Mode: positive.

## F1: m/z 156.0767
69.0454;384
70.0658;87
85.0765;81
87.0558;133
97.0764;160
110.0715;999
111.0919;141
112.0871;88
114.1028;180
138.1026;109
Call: Neutral losses: CH2O2 to 110.0715. Tentatively histidine, NC(Cc1c[nH]cn1)C(=O)O (C6H9N3O2, [M+H]+). It comes off at 8.1 min.
Candidates for C6H9N3O2 [M+H]+, with the chance of each: histidine, NC(Cc1c[nH]cn1)C(=O)O, p=0.63; other, p=0.37

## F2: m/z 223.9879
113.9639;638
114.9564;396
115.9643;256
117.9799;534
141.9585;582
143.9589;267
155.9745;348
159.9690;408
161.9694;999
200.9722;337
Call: Likely inorganic or metal-containing ion. It comes off at 8.2 min.

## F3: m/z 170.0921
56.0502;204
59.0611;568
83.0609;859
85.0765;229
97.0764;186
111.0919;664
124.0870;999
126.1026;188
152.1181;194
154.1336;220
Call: Neutral losses: CO2 to 126.1026, CH2O2 to 124.0870. C7H12N3O2+; most likely C7H11N3O2 as [M+H]+. No structure assigned. It comes off at 7.9 min.
Candidates, with the chance of each: 1-Methyl-L-histidine, Cn1cnc(CC(N)C(=O)O)c1 as [M+H]+, p=0.06; 3-methylhistidine, C[n+]1c[nH]cc1CC(N)C(=O)O as [M+H]+, p=0.06; 2-(1H-imidazol-5-ylmethylamino)propanoic acid, CC(NCc1cnc[nH]1)C(=O)O as [M+H]+, p=0.04; other, p=0.84

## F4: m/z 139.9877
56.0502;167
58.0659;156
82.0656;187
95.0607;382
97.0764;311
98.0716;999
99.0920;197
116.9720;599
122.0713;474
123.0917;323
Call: No confident match or formula. It comes off at 7.9 min.

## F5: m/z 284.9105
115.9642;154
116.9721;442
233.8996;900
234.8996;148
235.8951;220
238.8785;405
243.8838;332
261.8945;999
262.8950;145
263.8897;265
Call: Likely inorganic or metal-containing ion. It comes off at 8.2 min.

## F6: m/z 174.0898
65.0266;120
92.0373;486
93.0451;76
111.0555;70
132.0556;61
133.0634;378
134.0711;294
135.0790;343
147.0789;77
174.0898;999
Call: Neutral losses: HCN to 147.0789. Small ions: 134.0711 C7H8N3+, 132.0556 C7H6N3+. It comes off at 7.9 min.

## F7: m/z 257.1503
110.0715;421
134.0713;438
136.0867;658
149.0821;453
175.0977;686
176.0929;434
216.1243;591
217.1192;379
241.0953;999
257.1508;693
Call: Ion formula probably C13H17N6+. This ion alone may not settle the call. It comes off at 8.2 min.

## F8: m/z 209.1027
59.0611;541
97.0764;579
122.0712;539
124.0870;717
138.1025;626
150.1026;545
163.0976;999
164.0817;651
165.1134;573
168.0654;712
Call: Neutral losses: CO2 to 165.1134, CH3NO to 164.0817, CH2O2 to 163.0976. Ion formula probably C9H13N4O2+. A better scan would help confirm this. It comes off at 8.2 min.

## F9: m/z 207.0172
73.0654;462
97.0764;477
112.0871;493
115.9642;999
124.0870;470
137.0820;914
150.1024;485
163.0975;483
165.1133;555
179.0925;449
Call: No confident match or formula. It comes off at 8.0 min.

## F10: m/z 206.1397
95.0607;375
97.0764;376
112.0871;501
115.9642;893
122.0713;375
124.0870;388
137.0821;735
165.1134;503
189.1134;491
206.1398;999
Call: Neutral losses: NH3 to 189.1134. Ion formula probably C10H16N5+. It comes off at 8.1 min.

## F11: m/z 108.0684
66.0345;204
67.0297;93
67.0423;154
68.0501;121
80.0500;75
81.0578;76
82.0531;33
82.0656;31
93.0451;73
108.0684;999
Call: Neutral losses: HCN to 81.0578. Small ions: 93.0451 C5H5N2+. It comes off at 8.2 min.

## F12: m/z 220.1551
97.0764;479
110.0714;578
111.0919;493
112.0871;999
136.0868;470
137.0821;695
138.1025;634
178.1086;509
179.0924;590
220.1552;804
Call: Neutral losses: C3H6 to 178.1086. Ion formula probably C11H18N5+. It comes off at 7.9 min.

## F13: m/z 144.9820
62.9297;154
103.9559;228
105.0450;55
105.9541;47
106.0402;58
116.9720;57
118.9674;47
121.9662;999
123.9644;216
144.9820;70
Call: Likely inorganic or metal-containing ion. It comes off at 8.1 min.

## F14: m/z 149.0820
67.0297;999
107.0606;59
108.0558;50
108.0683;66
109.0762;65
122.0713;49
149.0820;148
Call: C7H9N4+; most likely C7H8N4 as [M+H]+. No structure assigned. It comes off at 7.9 min.
Candidates for C7H8N4 [M+H]+, with the chance of each: (2,6-dimethylpyrimidin-4-yl)cyanamide, Cc1cc(NC#N)nc(C)n1, p=0.23; (4,6-Dimethylpyrimidin-2-yl)cyanamide, Cc1cc(C)nc(NC#N)n1, p=0.14; 5,7-dimethyl-[1,2,4]triazolo[1,5-a]pyrimidine, Cc1cc(C)n2ncnc2n1, p=0.10; other, p=0.53

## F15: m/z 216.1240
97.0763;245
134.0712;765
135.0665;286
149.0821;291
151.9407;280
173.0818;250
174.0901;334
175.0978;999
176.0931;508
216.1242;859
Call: The ion is C11H14N5+. A better scan would help confirm this. It comes off at 8.0 min.

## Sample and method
Sample origin: Homo sapiens
Mass spectrometer: Q Exactive
Material: blood plasma
Study: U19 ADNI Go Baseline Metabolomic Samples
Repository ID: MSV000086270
